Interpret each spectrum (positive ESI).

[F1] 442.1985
strong (>30%): 233.1288 [C13H17N2O2+]
medium (5-30%): 116.0708 [C5H10NO2+] 129.1024 136.0759 [C8H10NO+] 155.0816 [C7H11N2O2+] 169.1338 [C9H17N2O+] 195.1492 [C11H19N2O+] 197.1286 [C10H17N2O2+] 213.1237 [C10H17N2O3+] 215.1394 [C10H19N2O3+] 223.1444 [C12H19N2O2+] 234.1326 254.1504 [C12H20N3O3+] 261.1238 [C14H17N2O3+] 272.1608 [C12H22N3O4+] 329.1819 339.2396 345.1451 [C18H21N2O5+]
weak (<5%): 175.1191 229.1553 [C11H21N2O3+] 268.1657 [C13H22N3O3+] 442.1968 [C23H28N3O6+ (precursor)]
Annotation: [M+H]+ of C23H27N3O6; a weak lead is Pro-Tyr-Tyr, O=C(O)C(Cc1ccc(O)cc1)NC(=O)C(Cc1ccc(O)cc1)NC(=O)C1CCCN1 or something close to it. Confidence 0.52. RT = 121 s.
Chance of each structure for C23H27N3O6 [M+H]+: Pro-Tyr-Tyr, O=C(O)C(Cc1ccc(O)cc1)NC(=O)C(Cc1ccc(O)cc1)NC(=O)C1CCCN1, p=0.38; something else, p=0.62

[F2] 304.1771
strong (>30%): 245.1288 [C14H17N2O2+] 263.1394 304.1772 [C15H22N5O2+ (precursor)]
medium (5-30%): 129.1024 244.1448 [C14H18N3O+] 287.1505 [C15H19N4O2+]
weak (<5%): 100.0758 110.0714 120.0808 130.0652 130.1058 146.0813 166.0863 171.1130 172.1167 187.1444 [C9H19N2O2+] 217.1339 [C13H17N2O+] 246.1324 259.1668 262.1554 264.1434 288.1546
Annotation: Likely formula C15H21N5O2 ([M+H]+, ion C15H22N5O2+). Confidence 0.79. RT = 76 s.
Chance of each structure for C15H21N5O2 [M+H]+: N=C(N)NCCCC1NC(=O)C(Cc2ccccc2)NC1=O, p=0.46; something else, p=0.54

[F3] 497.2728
strong (>30%): 127.0868 [C6H11N2O+] 155.0818 [C7H11N2O2+] 187.1079 [C8H15N2O3+] 226.1189 [C10H16N3O3+] 244.1297 [C10H18N3O4+] 254.1503 [C12H20N3O3+] 341.1826 [C15H25N4O5+] 497.2729 [C22H37N6O7+ (precursor)]
medium (5-30%): 110.0714 [C5H8N3+] 169.0975 [C8H13N2O2+] 169.1337 [C9H17N2O+] 173.0922 [C7H13N2O3+] 212.1036 [C9H14N3O3+] 236.1401 [C12H18N3O2+] 263.1398 [C14H19N2O3+] 283.1771 [C13H23N4O3+] 297.1923 311.1720 [C14H23N4O4+] 325.1879 [C15H25N4O4+] 354.2140 [C16H28N5O4+] 382.2091 [C17H28N5O5+] 398.2049
Annotation: [M+H]+ of C22H36N6O7; a weak lead is CC(NC(=O)C1CCCN1C(=O)CNC(=O)C(NC(=O)C1CCCN1C(=O)CN)C(C)C)C(=O)O or something close to it. Likely class: Polypeptides. Confidence 0.51. RT = 77 s.
Chance of each structure for C22H36N6O7 [M+H]+: CC(NC(=O)C1CCCN1C(=O)CNC(=O)C(NC(=O)C1CCCN1C(=O)CN)C(C)C)C(=O)O, p=0.27; something else, p=0.73

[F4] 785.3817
strong (>30%): 657.3210
medium (5-30%): 138.0550 [C7H8NO2+] 325.1514 325.1868 382.1726 467.2621 487.2518 495.2569 582.2885 605.3035 623.3157 658.3228 785.3788 [C32H53N10O13+ (precursor)]
weak (<5%): 129.1022 155.0814 [C7H11N2O2+] 212.1028 [C9H14N3O3+] 297.1919 488.2539 510.2300 564.2775 595.3204 639.3085
Annotation: Ion formula probably C32H53N10O13+. Confidence 0.75. RT = 98 s

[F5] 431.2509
strong (>30%): 116.0707 [C5H10NO2+] 129.1024 171.1131 [C8H15N2O2+] 185.1651 [C10H21N2O+] 199.1079 [C9H15N2O3+] 213.1601 [C11H21N2O2+] 215.1395 [C10H19N2O3+] 219.1343 [C9H19N2O4+] 233.1500 [C10H21N2O4+] 330.2028 [C15H28N3O5+]
medium (5-30%): 120.0810 132.1020 [C6H14NO2+] 157.1338 [C8H17N2O+] 183.1495 [C10H19N2O+] 185.1289 [C9H17N2O2+] 187.1444 [C9H19N2O2+] 199.1808 [C11H23N2O+] 201.1237 [C9H17N2O3+] 238.1553 [C12H20N3O2+] 247.1290 [C10H19N2O5+] 300.1553 [C13H22N3O5+] 431.2520 [C19H35N4O7+ (precursor)]
Annotation: Likely formula C19H34N4O7 ([M+H]+, ion C19H35N4O7+). Likely class: Polypeptides. This scan alone may not settle the call. Confidence 0.92. RT = 121 s

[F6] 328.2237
strong (>30%): 183.1495 [C10H19N2O+] 229.1551 [C11H21N2O3+]
medium (5-30%): 116.0708 [C5H10NO2+] 129.1024 169.1338 [C9H17N2O+] 197.1288 [C10H17N2O2+] 211.1445 [C11H19N2O2+] 230.1587 231.1707 [C11H23N2O3+] 328.2236 [C16H30N3O4+ (precursor)]
weak (<5%): 110.0715 120.0810 184.1530 215.1396 244.1659
Annotation: Likely formula C16H29N3O4 ([M+H]+, ion C16H30N3O4+). Likely class: Carboxylic acids and derivatives. Confidence 0.98. RT = 121 s.
Chance of each structure for C16H29N3O4 [M+H]+: Diprotin B, CC(C)CC(NC(=O)C1CCCN1C(=O)C(N)C(C)C)C(=O)O, p=0.19; CCC(C)C(NC(=O)C1CCCN1C(=O)C(N)C(C)C)C(=O)O, p=0.09; something else, p=0.72

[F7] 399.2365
strong (>30%): 286.1514 [C11H20N5O4+] 399.2357 [C17H31N6O5+ (precursor)]
medium (5-30%): 116.0707 [C5H10NO2+] 129.1024 169.1337 [C9H17N2O+] 183.1494 [C10H19N2O+] 197.1287 [C10H17N2O2+] 213.1237 [C10H17N2O3+] 214.1272 229.1551 [C11H21N2O3+] 251.1142 [C11H15N4O3+] 268.1409 [C11H18N5O3+]
weak (<5%): 110.0714 [C5H8N3+] 120.0809 136.0759 [C8H10NO+] 173.0924 [C7H13N2O3+] 209.0921 [C10H13N2O3+] 211.1444 [C11H19N2O2+] 215.1394 [C10H19N2O3+] 240.1463 [C10H18N5O2+] 287.1557 382.2097 [C17H28N5O5+]
Annotation: Ion formula probably C17H31N6O5+. Confidence 0.64. RT = 108 s

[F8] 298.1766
strong (>30%): 167.1545 [C10H19N2+] 195.1494 [C11H19N2O+] 201.1235 [C9H17N2O3+] 223.1444 [C12H19N2O2+] 298.1765 [C14H24N3O4+ (precursor)]
medium (5-30%): 168.1578 196.1528 224.1481
weak (<5%): 100.0758 110.0713 129.1023 136.0620 167.0817 202.1270 211.1443 [C11H19N2O2+]
Annotation: Ion formula probably C14H24N3O4+. Confidence 0.52. RT = 85 s

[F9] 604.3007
strong (>30%): 245.1136 [C10H17N2O5+]
medium (5-30%): 136.0759 [C8H10NO+] 169.1338 [C9H17N2O+] 197.1287 [C10H17N2O2+] 233.1289 [C13H17N2O2+] 243.1344 [C11H19N2O4+] 245.0781 246.1176 261.1238 [C14H17N2O3+] 360.1924 [C19H26N3O4+] 408.1772 [C19H26N3O7+] 604.3051 [C29H42N5O9+ (precursor)]
weak (<5%): 127.0869 129.1024 148.0608 215.1031 229.1188 316.1506 342.1834 344.1454 374.1201 [C14H20N3O9+] 505.2315
Annotation: Likely formula C29H41N5O9 ([M+H]+, ion C29H42N5O9+). Likely class: Polypeptides. This scan alone may not settle the call. Confidence 0.90. RT = 122 s.
Chance of each structure for C29H41N5O9 [M+H]+: CC(C)C(N)C(=O)N1CCCC1C(=O)NC(Cc1ccc(O)cc1)C(=O)N1CCCC1C(=O)NC(CCC(=O)O)C(=O)O (in silico), p=0.18; something else, p=0.82

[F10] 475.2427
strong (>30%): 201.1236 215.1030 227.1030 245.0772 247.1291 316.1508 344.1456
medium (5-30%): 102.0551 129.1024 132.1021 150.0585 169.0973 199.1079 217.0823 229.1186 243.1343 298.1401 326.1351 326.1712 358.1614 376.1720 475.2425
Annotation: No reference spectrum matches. Formula: undetermined. By mass alone: 169.0973 C8H13N2O2+, 132.1021 C6H14NO2+, 102.0551 C4H8NO2+. RT = 104 s

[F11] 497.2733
strong (>30%): 127.0867 [C6H11N2O+] 155.0817 [C7H11N2O2+] 173.0923 [C7H13N2O3+] 187.1079 [C8H15N2O3+] 226.1189 [C10H16N3O3+] 244.1295 [C10H18N3O4+] 254.1501 [C12H20N3O3+] 297.1927 [C14H25N4O3+] 341.1825 [C15H25N4O5+] 354.2141 [C16H28N5O4+] 382.2088 [C17H28N5O5+] 497.2728 [C22H37N6O7+ (precursor)]
medium (5-30%): 110.0714 [C5H8N3+] 129.1025 169.0976 [C8H13N2O2+] 215.1395 [C10H19N2O3+] 229.1188 283.1404 [C12H19N4O4+] 283.1770 [C13H23N4O3+] 311.1714 [C14H23N4O4+] 325.1878 [C15H25N4O4+] 398.2042 [C17H28N5O6+]
Annotation: [M+H]+ of C22H36N6O7; a weak lead is CC(NC(=O)C1CCCN1C(=O)CNC(=O)C(NC(=O)C1CCCN1C(=O)CN)C(C)C)C(=O)O or something close to it. Likely class: Polypeptides. Confidence 0.51. RT = 83 s.
Chance of each structure for C22H36N6O7 [M+H]+: CC(NC(=O)C1CCCN1C(=O)CNC(=O)C(NC(=O)C1CCCN1C(=O)CN)C(C)C)C(=O)O, p=0.27; something else, p=0.73

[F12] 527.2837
strong (>30%): 187.1079 [C8H15N2O3+] 357.1772 [C15H25N4O6+] 415.1942 [C16H27N6O7+]
medium (5-30%): 110.0715 [C5H8N3+] 127.0867 [C6H11N2O+] 129.1023 132.0656 [C5H10NO3+] 155.0815 [C7H11N2O2+] 171.0766 [C7H11N2O3+] 188.1113 197.1285 [C10H17N2O2+] 229.1550 [C11H21N2O3+] 244.1293 [C10H18N3O4+] 245.1139 271.1773 [C12H23N4O3+] 296.1969 [C15H26N3O3+] 342.1665 [C15H24N3O6+] 358.1802 368.2291 396.2233 [C18H30N5O5+]
weak (<5%): 136.0757 [C8H10NO+] 226.1189 [C10H16N3O3+]
Annotation: Likely formula C23H38N6O8 ([M+H]+, ion C23H39N6O8+). This scan alone may not settle the call. Confidence 0.86. RT = 107 s

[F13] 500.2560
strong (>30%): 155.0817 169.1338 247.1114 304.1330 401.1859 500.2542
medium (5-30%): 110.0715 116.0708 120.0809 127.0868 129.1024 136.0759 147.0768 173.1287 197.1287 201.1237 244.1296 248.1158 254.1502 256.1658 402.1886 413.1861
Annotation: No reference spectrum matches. Formula: undetermined. By mass alone: 173.1287 C8H17N2O2+, 169.1338 C9H17N2O+, 155.0817 C7H11N2O2+, 147.0768 C5H11N2O3+, 136.0759 C8H10NO+, 127.0868 C6H11N2O+, 116.0708 C5H10NO2+, 110.0715 C5H8N3+. RT = 121 s

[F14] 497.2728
strong (>30%): 127.0867 [C6H11N2O+] 155.0817 [C7H11N2O2+] 187.1079 [C8H15N2O3+] 244.1295 [C10H18N3O4+] 311.1718 [C14H23N4O4+] 497.2723 [C22H37N6O7+ (precursor)]
medium (5-30%): 110.0714 [C5H8N3+] 129.1026 156.0770 [C6H10N3O2+] 169.1339 [C9H17N2O+] 173.0923 [C7H13N2O3+] 188.1114 212.1032 [C9H14N3O3+] 226.1191 [C10H16N3O3+] 226.1553 [C11H20N3O2+] 236.1398 [C12H18N3O2+] 245.1334 254.1502 [C12H20N3O3+] 283.1768 [C13H23N4O3+] 297.1926 [C14H25N4O3+] 479.2624 [C22H35N6O6+]
weak (<5%): 341.1831 [C15H25N4O5+]
Annotation: [M+H]+ of C22H36N6O7; a weak lead is CC(NC(=O)C1CCCN1C(=O)CNC(=O)C(NC(=O)C1CCCN1C(=O)CN)C(C)C)C(=O)O or something close to it. Likely class: Polypeptides. Confidence 0.51. RT = 72 s.
Chance of each structure for C22H36N6O7 [M+H]+: CC(NC(=O)C1CCCN1C(=O)CNC(=O)C(NC(=O)C1CCCN1C(=O)CN)C(C)C)C(=O)O, p=0.27; something else, p=0.73

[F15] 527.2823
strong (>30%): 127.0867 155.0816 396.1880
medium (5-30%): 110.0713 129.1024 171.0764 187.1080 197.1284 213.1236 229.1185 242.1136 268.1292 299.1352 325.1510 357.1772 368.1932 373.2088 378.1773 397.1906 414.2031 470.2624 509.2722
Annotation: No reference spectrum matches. Candidate ion formulas, none certain: C23H39N6O8+ (score 0.72, explains 97%). Top candidate: [M+H]+ of C23H38N6O8. Assuming C23H39N6O8+: fragment formulas: 509.2722 C23H37N6O7+, 470.2624 C21H36N5O7+, 414.2031 C22H28N3O5+, 396.1880 C17H26N5O6+, 378.1773 C17H24N5O5+, 373.2088 C16H29N4O6+, 368.1932 C16H26N5O5+, 357.1772 C15H25N4O6+, 325.1510 C14H21N4O5+, 299.1352 C12H19N4O5+, 268.1292 C12H18N3O4+, 242.1136 C10H16N3O4+, 229.1185 C10H17N2O4+, 213.1236 C10H17N2O3+, 197.1284 C10H17N2O2+, 187.1080 C8H15N2O3+, 171.0764 C7H11N2O3+, 155.0816 C7H11N2O2+, 127.0867 C6H11N2O+, 110.0713 C5H8N3+. Precursor loses H2O to 509.2722. RT = 93 s

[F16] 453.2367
strong (>30%): 153.1388 [C9H17N2+] 181.1337 [C10H17N2O+] 209.1287 [C11H17N2O2+] 245.1135 [C10H17N2O5+] 257.1135 [C11H17N2O5+]
medium (5-30%): 110.0714 [C5H8N3+] 120.0809 129.1023 154.1421 210.1323 227.1391 [C11H19N2O3+]
weak (<5%): 116.0707 [C5H10NO2+] 128.0707 130.0863 136.0759 [C8H10NO+] 156.0775 166.0865 173.0923 182.0813 182.1374 227.1026 258.1174
Annotation: Likely formula C21H32N4O7 ([M+H]+, ion C21H33N4O7+). Confidence 0.84. RT = 110 s

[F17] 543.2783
strong (>30%): 129.1023 189.0872 [C7H13N2O4+] 242.1138 [C10H16N3O4+] 284.1608 [C13H22N3O4+] 327.2031 [C15H27N4O4+] 355.1981 [C16H27N4O5+]
medium (5-30%): 127.0867 [C6H11N2O+] 132.0655 [C5H10NO3+] 143.1179 [C7H15N2O+] 155.0817 [C7H11N2O2+] 157.0975 [C7H13N2O2+] 171.0765 [C7H11N2O3+] 185.0921 [C8H13N2O3+] 203.1027 [C8H15N2O4+] 256.1661 [C12H22N3O3+] 284.1242 [C12H18N3O5+] 328.2066 356.2006 358.1989 415.2187 [C18H31N4O7+] 543.2792 [C23H39N6O9+ (precursor)]
weak (<5%): 227.1027 [C10H15N2O4+]
Annotation: Likely formula C23H38N6O9 ([M+H]+, ion C23H39N6O9+). Confidence 0.88. RT = 83 s

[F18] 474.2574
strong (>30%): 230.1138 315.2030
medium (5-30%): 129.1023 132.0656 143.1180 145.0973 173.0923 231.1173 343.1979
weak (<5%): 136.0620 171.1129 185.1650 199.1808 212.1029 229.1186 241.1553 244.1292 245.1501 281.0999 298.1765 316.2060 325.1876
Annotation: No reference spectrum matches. Formula: undetermined. By mass alone: 173.0923 C7H13N2O3+, 145.0973 C6H13N2O2+, 143.1180 C7H15N2O+, 132.0656 C5H10NO3+. RT = 88 s

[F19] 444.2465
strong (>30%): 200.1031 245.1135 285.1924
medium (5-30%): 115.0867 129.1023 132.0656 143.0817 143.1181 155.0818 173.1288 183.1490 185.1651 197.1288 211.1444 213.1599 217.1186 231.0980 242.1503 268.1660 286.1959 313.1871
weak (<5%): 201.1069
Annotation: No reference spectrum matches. Formula: undetermined. By mass alone: 173.1288 C8H17N2O2+, 155.0818 C7H11N2O2+, 143.1181 C7H15N2O+, 143.0817 C6H11N2O2+, 132.0656 C5H10NO3+, 115.0867 C5H11N2O+. RT = 91 s

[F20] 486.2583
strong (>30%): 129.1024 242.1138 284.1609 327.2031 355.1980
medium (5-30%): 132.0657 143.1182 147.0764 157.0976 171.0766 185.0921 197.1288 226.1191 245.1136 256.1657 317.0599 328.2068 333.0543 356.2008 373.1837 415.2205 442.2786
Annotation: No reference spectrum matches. Candidate ion formulas, none certain: C26H36N3O6+ (score 0.10, explains 85%). By mass alone: 171.0766 C7H11N2O3+, 157.0976 C7H13N2O2+, 147.0764 C5H11N2O3+, 143.1182 C7H15N2O+, 132.0657 C5H10NO3+. RT = 84 s

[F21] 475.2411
strong (>30%): 129.1024 201.1235 [C9H17N2O3+] 215.1030 [C9H15N2O4+] 227.1029 [C10H15N2O4+] 229.1186 [C10H17N2O4+] 245.0771 [C9H13N2O6+] 247.1292 [C10H19N2O5+] 316.1508 [C13H22N3O6+] 344.1456 [C14H22N3O7+]
medium (5-30%): 102.0550 [C4H8NO2+] 110.0714 [C5H8N3+] 120.0808 132.1020 [C6H14NO2+] 169.1338 [C9H17N2O+] 197.1286 [C10H17N2O2+] 199.1078 [C9H15N2O3+] 217.0822 [C8H13N2O5+] 243.1343 [C11H19N2O4+] 312.1552 [C14H22N3O5+] 358.1612 [C15H24N3O7+] 376.1676 376.1886 [C19H26N3O5+]
Annotation: Likely formula C20H34N4O9 ([M+H]+, ion C20H35N4O9+). This scan alone may not settle the call. Confidence 0.88. RT = 112 s

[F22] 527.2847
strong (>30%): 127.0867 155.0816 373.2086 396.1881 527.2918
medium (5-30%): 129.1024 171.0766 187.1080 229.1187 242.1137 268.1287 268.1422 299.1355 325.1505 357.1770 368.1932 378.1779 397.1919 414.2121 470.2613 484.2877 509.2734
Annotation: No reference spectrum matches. Formula: undetermined. Precursor loses H2O to 509.2734. By mass alone: 171.0766 C7H11N2O3+, 155.0816 C7H11N2O2+, 127.0867 C6H11N2O+. RT = 91 s

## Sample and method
Species: Pseudomonas sp. GV034
Instrument: Q Exactive
Medium: R2A
Extract: methanol-water (1:1)
Material: culture supernatant
Strain: Pseudomonas sp. GV034
Method: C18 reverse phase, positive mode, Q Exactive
Project: Populus trees 153 microbial isolates
MassIVE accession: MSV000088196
